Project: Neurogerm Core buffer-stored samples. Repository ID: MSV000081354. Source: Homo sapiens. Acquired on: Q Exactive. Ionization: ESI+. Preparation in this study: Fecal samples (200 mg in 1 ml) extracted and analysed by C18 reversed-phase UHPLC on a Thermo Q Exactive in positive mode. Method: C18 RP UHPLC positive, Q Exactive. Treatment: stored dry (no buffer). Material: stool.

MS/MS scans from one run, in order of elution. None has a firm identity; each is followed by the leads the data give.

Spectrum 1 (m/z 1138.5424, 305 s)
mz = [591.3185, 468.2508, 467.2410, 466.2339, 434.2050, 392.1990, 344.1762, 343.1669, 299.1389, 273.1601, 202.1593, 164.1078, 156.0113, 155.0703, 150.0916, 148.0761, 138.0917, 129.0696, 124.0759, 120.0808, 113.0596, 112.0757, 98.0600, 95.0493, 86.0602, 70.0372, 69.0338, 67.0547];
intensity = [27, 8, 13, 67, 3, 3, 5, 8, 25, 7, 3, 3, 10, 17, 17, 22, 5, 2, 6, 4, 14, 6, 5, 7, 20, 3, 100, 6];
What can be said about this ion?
Fragments with one fitting formula: 150.0916 C9H12NO+, 86.0602 C4H8NO+, 69.0338 C4H5O+.

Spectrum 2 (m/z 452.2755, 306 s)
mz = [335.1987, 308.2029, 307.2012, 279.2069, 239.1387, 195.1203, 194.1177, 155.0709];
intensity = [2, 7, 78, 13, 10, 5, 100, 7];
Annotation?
Fragments with one fitting formula: 155.0709 C8H11O3+. Formula candidates: C23H38N3O6+ 0.33.

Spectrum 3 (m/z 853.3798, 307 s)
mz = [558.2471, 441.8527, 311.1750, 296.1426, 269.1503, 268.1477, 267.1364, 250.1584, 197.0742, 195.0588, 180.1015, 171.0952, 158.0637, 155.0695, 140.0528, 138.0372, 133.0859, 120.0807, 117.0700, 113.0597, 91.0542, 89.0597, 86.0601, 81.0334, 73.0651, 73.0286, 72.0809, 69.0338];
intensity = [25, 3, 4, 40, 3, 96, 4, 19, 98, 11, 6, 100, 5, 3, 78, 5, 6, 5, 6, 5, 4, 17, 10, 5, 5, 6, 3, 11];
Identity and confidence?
Fragments with one fitting formula: 89.0597 C4H9O2+, 86.0601 C4H8NO+, 69.0338 C4H5O+.

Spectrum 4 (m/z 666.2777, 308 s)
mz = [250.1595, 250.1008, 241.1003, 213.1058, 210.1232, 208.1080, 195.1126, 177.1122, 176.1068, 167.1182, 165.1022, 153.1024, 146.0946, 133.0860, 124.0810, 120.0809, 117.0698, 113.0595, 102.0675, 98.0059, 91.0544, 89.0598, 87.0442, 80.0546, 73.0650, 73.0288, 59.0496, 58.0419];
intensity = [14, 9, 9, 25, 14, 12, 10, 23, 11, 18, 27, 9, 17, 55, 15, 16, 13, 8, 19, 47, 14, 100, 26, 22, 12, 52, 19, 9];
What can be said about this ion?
Best ion formula, uncertain: C25H48NO19+. This spectrum alone may not be enough to confirm it. Estimated probability 0.54.

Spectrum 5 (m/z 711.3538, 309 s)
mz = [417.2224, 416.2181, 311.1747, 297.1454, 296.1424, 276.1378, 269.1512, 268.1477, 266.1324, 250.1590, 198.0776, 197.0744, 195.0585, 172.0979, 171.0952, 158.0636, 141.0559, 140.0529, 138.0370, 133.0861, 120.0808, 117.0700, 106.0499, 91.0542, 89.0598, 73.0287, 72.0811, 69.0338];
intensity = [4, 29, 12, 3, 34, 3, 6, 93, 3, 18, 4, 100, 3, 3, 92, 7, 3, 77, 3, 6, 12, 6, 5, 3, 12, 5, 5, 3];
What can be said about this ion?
Fragments: 268.1477 C13H22N3OS+, 197.0744 C9H13N2OS+. Likely formula C36H50N6O7S ([M+H]+, ion C36H51N6O7S+). Estimated probability 0.81.

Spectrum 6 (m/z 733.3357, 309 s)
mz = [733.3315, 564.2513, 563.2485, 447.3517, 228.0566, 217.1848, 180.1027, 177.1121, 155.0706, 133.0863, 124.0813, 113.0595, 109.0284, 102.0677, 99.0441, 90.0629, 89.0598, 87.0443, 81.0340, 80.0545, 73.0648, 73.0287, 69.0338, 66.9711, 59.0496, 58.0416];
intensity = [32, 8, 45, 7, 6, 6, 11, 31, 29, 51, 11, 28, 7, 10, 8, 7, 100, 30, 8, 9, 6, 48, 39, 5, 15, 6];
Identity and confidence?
Likely formula C36H50N6O7S ([M+Na]+, ion C36H50N6NaO7S+). This ion alone may not settle the call. Estimated probability 0.77.

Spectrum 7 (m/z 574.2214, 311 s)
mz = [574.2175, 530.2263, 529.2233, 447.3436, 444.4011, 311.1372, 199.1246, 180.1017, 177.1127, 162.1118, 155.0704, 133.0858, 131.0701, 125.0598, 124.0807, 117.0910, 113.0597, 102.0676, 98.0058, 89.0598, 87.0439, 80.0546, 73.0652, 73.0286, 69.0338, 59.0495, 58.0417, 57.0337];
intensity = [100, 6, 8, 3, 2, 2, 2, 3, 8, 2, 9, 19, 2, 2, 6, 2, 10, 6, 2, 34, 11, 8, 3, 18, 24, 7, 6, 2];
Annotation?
Fragments with one fitting formula: 133.0858 C6H13O3+, 89.0598 C4H9O2+, 69.0338 C4H5O+.

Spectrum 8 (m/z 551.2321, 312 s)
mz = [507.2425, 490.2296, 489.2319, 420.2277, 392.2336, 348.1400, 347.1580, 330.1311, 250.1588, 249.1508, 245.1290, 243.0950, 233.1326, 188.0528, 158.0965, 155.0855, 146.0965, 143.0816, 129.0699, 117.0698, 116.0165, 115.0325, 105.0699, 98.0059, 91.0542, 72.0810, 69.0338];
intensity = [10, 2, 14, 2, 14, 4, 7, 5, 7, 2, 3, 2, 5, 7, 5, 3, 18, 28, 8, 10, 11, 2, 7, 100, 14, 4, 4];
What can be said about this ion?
Main product ions: 146.0965 C10H12N+, 143.0816 C6H11N2O2+, 98.0059 C4H4NS+, 91.0542 C7H7+. Tentatively CC(C)C1NC(=O)N(C(Cc2ccccc2)CC(O)C(Cc2ccccc2)NC(=O)OCc2cncs2)C1=O or a related isomer (C29H34N4O5S, [M+H]+). Estimated probability 0.53.
Possible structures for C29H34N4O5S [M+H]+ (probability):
- CC(C)C1NC(=O)N(C(Cc2ccccc2)CC(O)C(Cc2ccccc2)NC(=O)OCc2cncs2)C1=O (0.44)
- CC(C)C1NC(=O)N(C(Cc2ccccc2)CC(O)C(Cc2ccccc2)N(Cc2cncs2)C(=O)O)C1=O (0.03)
- none of these (0.53)

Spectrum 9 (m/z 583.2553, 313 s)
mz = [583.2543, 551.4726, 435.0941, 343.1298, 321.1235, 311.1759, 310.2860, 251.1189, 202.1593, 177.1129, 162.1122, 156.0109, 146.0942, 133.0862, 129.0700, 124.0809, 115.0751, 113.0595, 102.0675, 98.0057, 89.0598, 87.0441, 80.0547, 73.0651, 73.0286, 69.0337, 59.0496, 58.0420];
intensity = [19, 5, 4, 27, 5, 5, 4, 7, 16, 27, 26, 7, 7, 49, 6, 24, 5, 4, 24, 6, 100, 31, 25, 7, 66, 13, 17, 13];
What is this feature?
Fragments with one fitting formula: 133.0862 C6H13O3+, 89.0598 C4H9O2+, 73.0286 C3H5O2+.

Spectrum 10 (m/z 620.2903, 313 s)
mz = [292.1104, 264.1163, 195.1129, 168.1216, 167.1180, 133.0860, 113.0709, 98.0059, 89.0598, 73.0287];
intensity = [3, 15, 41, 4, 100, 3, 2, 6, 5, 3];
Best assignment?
Fragments with one fitting formula: 167.1180 C9H15N2O+, 89.0598 C4H9O2+.

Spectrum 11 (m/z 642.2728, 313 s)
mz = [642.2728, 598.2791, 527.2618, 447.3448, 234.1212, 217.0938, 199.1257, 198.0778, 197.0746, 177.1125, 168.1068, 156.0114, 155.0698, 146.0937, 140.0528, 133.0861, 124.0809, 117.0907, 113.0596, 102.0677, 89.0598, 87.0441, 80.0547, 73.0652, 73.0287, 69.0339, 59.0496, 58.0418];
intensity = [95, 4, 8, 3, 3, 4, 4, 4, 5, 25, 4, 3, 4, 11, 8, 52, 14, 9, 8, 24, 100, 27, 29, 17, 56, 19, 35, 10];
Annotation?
Fragments with one fitting formula: 133.0861 C6H13O3+, 89.0598 C4H9O2+, 73.0287 C3H5O2+.

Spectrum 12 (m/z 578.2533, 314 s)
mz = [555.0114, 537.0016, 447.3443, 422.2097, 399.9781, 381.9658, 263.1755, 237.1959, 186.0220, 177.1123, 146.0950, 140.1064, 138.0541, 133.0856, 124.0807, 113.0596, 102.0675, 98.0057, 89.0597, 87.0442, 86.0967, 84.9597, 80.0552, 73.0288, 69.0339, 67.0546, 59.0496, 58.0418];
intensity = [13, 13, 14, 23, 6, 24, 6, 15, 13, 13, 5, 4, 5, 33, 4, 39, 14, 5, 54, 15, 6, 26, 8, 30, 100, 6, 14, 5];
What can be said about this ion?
Fragments with one fitting formula: 89.0597 C4H9O2+, 73.0288 C3H5O2+, 69.0339 C4H5O+.

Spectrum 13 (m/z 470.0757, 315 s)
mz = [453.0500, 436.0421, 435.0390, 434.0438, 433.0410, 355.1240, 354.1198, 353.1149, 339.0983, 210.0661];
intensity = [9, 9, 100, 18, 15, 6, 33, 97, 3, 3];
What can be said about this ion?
Neutral losses: H2O + NH3 to 435.0390. Formula candidates: C19H22NO9P2+ 0.15.

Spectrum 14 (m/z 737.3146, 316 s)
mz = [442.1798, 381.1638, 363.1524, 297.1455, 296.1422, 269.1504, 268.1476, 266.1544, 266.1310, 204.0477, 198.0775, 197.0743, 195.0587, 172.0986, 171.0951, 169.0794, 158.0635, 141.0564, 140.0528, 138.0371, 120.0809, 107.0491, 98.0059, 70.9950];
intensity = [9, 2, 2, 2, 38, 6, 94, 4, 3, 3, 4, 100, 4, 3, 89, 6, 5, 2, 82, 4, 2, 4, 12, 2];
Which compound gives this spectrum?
Main product ions: 268.1476 C13H22N3OS+, 197.0743 C9H13N2OS+, 171.0951 C8H15N2S+. Tentatively CC(C)c1nc(CN(C)C(=O)NC(C(=O)NC(Cc2ccccc2)CC(O)C(Cc2ccc(O)cc2)NC(=O)OCc2cncs2)C(C)C)cs1 or a related isomer (C37H48N6O6S2, [M+H]+). Estimated probability 0.52.
Possible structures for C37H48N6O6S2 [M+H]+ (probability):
- CC(C)c1nc(CN(C)C(=O)NC(C(=O)NC(Cc2ccccc2)CC(O)C(Cc2ccc(O)cc2)NC(=O)OCc2cncs2)C(C)C)cs1 (0.11)
- none of these (0.89)

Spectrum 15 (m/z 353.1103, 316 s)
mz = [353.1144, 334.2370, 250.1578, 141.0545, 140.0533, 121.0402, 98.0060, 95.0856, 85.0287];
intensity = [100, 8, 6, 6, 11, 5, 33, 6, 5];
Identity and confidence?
Fragments with one fitting formula: 141.0545 C7H9O3+, 95.0856 C7H11+, 85.0287 C4H5O2+.
